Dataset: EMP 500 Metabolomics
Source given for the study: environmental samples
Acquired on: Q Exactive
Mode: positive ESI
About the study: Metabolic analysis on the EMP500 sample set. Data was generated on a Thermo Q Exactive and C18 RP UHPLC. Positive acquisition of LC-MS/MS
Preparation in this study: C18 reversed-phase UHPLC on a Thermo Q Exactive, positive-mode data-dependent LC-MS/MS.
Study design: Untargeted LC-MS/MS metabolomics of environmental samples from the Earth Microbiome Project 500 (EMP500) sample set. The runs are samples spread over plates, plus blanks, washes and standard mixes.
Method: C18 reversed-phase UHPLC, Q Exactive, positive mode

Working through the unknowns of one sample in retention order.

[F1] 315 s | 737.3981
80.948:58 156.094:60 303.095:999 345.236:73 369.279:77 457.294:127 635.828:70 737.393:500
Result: Formula candidates: C39H58N2NaO10+ (score 0.09, explains 81%).

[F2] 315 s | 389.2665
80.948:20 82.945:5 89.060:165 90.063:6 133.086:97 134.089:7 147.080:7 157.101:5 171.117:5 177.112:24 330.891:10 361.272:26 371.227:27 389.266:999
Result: Ion formula probably C24H37O4+. This scan alone may not settle the call. Estimated probability 0.89.

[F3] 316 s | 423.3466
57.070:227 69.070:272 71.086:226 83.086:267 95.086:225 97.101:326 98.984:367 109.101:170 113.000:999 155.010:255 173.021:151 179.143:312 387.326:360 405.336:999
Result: Ion formula probably C26H47O4+. Estimated probability 0.65.

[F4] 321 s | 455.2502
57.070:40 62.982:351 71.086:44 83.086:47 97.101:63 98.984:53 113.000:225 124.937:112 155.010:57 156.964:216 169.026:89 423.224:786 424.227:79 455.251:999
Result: Neutral losses: CH4O to 423.224. Low-mass fragments fit 97.101 C7H13+, 83.086 C6H11+, 71.086 C5H11+, 57.070 C4H9+.

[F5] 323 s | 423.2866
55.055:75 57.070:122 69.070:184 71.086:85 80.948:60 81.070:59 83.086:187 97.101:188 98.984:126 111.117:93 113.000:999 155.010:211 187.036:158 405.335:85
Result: Assigned ions: 155.010 C3H8O5P+, 113.000 CH6O4P+. C21H44O6P+; most likely C21H43O6P as [M+H]+. No structure assigned. Estimated probability 0.76.

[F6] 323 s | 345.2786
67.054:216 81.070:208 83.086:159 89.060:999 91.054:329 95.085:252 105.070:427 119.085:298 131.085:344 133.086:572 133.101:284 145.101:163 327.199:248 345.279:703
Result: Ion formula probably C23H37O2+. Estimated probability 0.86.

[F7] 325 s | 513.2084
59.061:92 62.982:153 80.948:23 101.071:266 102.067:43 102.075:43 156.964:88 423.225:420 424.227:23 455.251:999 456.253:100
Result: Low-mass fragments fit 101.071 C4H9N2O+, 59.061 C2H7N2+.

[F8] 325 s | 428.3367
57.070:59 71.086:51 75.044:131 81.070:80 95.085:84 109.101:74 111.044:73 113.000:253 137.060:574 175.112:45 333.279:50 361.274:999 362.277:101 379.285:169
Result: C24H46NO5+; most likely C24H42O5 as [M+NH4]+. No structure assigned. Estimated probability 0.79.

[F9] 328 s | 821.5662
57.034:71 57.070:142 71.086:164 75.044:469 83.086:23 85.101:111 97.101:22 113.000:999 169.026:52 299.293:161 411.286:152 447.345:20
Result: Probably LPA O-17:0, C20H43O6P, as [2M+H]+. Another ion of the same compound would help confirm this. Estimated probability 0.74.

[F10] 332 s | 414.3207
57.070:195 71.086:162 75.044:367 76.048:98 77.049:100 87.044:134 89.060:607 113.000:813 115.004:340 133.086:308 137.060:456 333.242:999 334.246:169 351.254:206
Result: C23H44NO5+; most likely C23H40O5 as [M+NH4]+. No structure assigned. Estimated probability 0.77.

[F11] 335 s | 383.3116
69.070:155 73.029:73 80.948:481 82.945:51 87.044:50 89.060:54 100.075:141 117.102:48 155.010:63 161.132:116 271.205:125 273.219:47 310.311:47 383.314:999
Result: Ion formula probably C21H44NaO4+. Another ion of the same compound would help confirm this.

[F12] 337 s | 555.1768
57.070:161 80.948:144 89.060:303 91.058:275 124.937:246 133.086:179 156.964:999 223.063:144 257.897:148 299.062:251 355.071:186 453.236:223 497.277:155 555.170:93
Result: Low-mass fragments fit 133.086 C6H13O3+, 89.060 C4H9O2+, 57.070 C4H9+.

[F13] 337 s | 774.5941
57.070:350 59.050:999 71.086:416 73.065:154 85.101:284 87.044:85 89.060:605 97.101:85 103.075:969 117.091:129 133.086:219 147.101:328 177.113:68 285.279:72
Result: C39H84NO13+; most likely C39H80O13 as [M+NH4]+. No structure assigned. Estimated probability 0.75.
Structure candidates for C39H80O13 [M+NH4]+, most likely first: 8% CCCCCCCCCCCCCCCOCCOCCOCCOCCOCCOCCOCCOCCOCCOCCOCCOCCO | 3% CCCCCCCCCCCCCOCC(C)OCC(C)OCCOCCOCCOCCOCCOCCOCCOCCOCCOCCO (in silico) | 3% CCCCCCCCCCCCOCC(C)OCC(C)OCC(C)OCCOCCOCCOCCOCCOCCOCCOCCOCCO (in silico) | 86% other

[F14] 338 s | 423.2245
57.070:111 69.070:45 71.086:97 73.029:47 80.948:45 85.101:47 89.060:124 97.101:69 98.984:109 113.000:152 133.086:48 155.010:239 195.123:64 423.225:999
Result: Low-mass fragments fit 97.101 C7H13+, 89.060 C4H9O2+, 73.029 C3H5O2+, 71.086 C5H11+, 57.070 C4H9+.

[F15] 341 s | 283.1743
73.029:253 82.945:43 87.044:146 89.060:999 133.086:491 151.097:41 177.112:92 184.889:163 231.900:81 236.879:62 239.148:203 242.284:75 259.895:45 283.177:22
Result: Main product ions: 133.086 C6H13O3+, 89.060 C4H9O2+. Tentatively Hexaethylene glycol, OCCOCCOCCOCCOCCOCCO (C12H26O7, [M+H]+). Estimated probability 0.60.
Structure candidates for C12H26O7 [M+H]+, most likely first: 60% Hexaethylene glycol, OCCOCCOCCOCCOCCOCCO | 40% other

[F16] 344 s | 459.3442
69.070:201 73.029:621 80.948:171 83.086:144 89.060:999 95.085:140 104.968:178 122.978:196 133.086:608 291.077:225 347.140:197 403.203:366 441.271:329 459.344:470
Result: Ion formula probably C29H47O4+. This scan alone may not settle the call. Estimated probability 0.79.

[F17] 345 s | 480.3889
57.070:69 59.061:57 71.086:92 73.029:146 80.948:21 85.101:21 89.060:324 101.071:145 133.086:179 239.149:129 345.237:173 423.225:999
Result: Composition C25H54NO7+; not identified further. This scan alone may not settle the call. Some main peaks are unassigned, so the spectrum may be mixed.

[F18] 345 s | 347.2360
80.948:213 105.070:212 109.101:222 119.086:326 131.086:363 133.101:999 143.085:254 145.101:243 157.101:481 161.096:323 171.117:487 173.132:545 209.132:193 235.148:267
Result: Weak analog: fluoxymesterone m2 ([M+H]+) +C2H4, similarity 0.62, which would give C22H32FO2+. Formula candidates: C25H31O+ (score 0.85, explains 96%). Under C25H31O+: fragment formulas: 173.132 C13H17+, 171.117 C13H15+, 157.101 C12H13+, 133.101 C10H13+.

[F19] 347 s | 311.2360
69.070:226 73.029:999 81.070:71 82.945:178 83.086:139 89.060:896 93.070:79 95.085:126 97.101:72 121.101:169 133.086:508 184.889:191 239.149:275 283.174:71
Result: Low-mass fragments fit 121.101 C9H13+, 89.060 C4H9O2+, 83.086 C6H11+, 73.029 C3H5O2+, 69.070 C5H9+.

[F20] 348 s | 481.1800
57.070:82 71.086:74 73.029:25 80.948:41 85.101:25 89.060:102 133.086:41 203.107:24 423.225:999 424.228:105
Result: Low-mass fragments fit 89.060 C4H9O2+, 71.086 C5H11+, 57.070 C4H9+.

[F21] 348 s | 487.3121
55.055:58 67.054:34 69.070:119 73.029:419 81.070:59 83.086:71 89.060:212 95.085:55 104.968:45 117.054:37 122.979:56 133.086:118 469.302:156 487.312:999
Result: Neutral losses: H2O to 469.302. Low-mass fragments fit 133.086 C6H13O3+, 89.060 C4H9O2+, 83.086 C6H11+, 73.029 C3H5O2+, 69.070 C5H9+.

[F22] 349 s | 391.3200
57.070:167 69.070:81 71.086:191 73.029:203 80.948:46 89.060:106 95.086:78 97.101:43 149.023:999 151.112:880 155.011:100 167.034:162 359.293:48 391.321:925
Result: Low-mass fragments fit 89.060 C4H9O2+, 73.029 C3H5O2+, 71.086 C5H11+, 69.070 C5H9+, 57.070 C4H9+.

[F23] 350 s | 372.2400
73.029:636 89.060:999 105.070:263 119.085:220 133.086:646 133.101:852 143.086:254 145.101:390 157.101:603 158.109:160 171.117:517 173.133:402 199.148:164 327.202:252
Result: Low-mass fragments fit 171.117 C13H15+, 157.101 C12H13+, 133.101 C10H13+, 89.060 C4H9O2+, 73.029 C3H5O2+.

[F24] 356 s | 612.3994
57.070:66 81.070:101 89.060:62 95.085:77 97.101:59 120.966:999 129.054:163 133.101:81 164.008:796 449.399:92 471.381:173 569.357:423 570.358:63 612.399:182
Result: Composition C31H60NNaO7P+; not identified further. Class: Glycerophospholipids. Estimated probability 0.98.

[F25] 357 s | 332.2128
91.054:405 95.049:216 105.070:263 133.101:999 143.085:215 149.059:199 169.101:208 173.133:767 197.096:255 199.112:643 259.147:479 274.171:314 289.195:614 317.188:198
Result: Low-mass fragments fit 173.133 C13H17+, 133.101 C10H13+, 105.070 C8H9+, 95.049 C6H7O+, 91.054 C7H7+.

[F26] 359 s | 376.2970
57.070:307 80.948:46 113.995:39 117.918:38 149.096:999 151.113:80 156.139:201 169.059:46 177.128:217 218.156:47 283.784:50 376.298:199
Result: Formula candidates: C20H43NO3P+ (score 0.21, explains 69%); C22H38N3O2+ (score 0.12, explains 69%). Low-mass fragments fit 156.139 C9H18NO+, 151.113 C10H15O+, 149.096 C10H13O+, 57.070 C4H9+.

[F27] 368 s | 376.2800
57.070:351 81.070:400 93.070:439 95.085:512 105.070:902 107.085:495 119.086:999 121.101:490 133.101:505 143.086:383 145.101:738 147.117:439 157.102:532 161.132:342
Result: Formula candidates: C18H38N3O5+ (score 0.44, explains 100%). Low-mass fragments fit 157.102 C12H13+, 145.101 C11H13+, 119.086 C9H11+, 105.070 C8H9+, 95.085 C7H11+.

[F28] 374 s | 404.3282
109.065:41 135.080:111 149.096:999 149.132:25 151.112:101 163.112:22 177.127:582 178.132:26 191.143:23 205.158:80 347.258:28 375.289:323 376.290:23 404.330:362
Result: Formula candidates: C22H47NO3P+ (score 0.15, explains 83%); C24H42N3O2+ (score 0.10, explains 83%). Low-mass fragments fit 151.112 C10H15O+, 149.096 C10H13O+.

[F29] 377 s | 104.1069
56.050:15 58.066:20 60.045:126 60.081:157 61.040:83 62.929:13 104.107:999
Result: Likely Choline, C[N+](C)(C)CCO (C5H14NO, [M]+). Class: Organonitrogen compounds. Estimated probability 0.81.
Structure candidates for C5H14NO [M]+, most likely first: 81% Choline, C[N+](C)(C)CCO | 19% other
